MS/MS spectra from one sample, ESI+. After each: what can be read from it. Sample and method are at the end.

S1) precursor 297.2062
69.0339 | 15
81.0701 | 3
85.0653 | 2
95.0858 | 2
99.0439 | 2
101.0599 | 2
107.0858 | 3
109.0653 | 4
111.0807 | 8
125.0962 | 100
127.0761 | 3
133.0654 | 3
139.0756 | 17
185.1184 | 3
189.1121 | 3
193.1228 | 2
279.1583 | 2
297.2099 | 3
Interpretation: Best ion formula, uncertain: C17H29O4+. Observed at 227 s.
Assigned peaks: 69.0339 = C4H5O+; 111.0807 = C7H11O+; 125.0962 = C8H13O+; 139.0756 = C8H11O2+; 297.2099 = C17H29O4+ precursor

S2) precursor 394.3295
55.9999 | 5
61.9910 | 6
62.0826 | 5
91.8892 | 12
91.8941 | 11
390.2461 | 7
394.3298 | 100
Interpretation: Ion formula C22H45NNaO3+; adduct and structure open. This ion alone may not settle the call. Observed at 381 s.

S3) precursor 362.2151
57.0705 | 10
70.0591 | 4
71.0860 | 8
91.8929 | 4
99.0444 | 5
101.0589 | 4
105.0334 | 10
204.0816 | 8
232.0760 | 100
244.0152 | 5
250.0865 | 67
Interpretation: Fragments with one fitting formula: 99.0444 C5H7O2+, 71.0860 C5H11+. No formula scored well. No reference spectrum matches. Observed at 388 s.

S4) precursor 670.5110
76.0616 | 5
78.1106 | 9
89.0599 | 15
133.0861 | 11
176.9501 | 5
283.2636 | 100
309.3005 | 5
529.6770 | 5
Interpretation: [M+NH4]+ of C34H68O11; a weak lead is CCCCCCCCCCCCCCCC(=O)OCCOCCOCCOCCOCCOCCOCCOCCOCCO or something close to it. Observed at 401 s.
Assigned peaks: 89.0599 = C4H9O2+; 133.0861 = C6H13O3+; 283.2636 = C18H35O2+
Chance of each structure for C34H68O11 [M+NH4]+: 67% CCCCCCCCCCCCCCCC(=O)OCCOCCOCCOCCOCCOCCOCCOCCOCCO; 33% other

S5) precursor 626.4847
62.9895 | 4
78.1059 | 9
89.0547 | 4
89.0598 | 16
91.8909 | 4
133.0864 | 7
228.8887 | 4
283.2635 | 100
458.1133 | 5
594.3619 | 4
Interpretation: Likely CCCCCCCCCCCCCCCC(=O)OCCOCCOCCOCCOCCOCCOCCOCCO or a close isomer (C32H64O10, [M+NH4]+). Likely class: Fatty Acyls. Observed at 403 s.
Assigned peaks: 89.0598 = C4H9O2+; 133.0864 = C6H13O3+; 283.2635 = C18H35O2+
Chance of each structure for C32H64O10 [M+NH4]+: 76% CCCCCCCCCCCCCCCC(=O)OCCOCCOCCOCCOCCOCCOCCOCCO; 24% other

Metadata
Species: Homo sapiens
Instrument: Q Exactive
Material: skin swab
Study: Pharm vs Control Skin study
Keywords: Skin, Metabolomics, Drugs
